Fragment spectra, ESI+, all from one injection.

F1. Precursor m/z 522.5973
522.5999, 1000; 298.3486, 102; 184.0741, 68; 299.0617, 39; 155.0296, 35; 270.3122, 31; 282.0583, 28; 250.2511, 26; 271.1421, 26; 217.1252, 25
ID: Unassigned. It comes off at 824 s.

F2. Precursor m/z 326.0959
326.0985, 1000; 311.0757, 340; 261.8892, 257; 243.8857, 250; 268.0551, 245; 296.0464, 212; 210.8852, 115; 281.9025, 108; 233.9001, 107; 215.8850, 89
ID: No confident match or formula. It comes off at 826 s.

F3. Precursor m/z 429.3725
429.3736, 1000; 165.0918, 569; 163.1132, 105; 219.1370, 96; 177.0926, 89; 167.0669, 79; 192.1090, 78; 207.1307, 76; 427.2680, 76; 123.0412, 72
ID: The ion is C29H49O2+. It comes off at 827 s.

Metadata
Species: Homo sapiens
Instrument: maXis 4G
Preparation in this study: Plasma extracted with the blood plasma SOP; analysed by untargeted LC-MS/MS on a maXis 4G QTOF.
Run details: material: blood plasma; clinical group: healthy
Project: Nobel twin study blood plasma
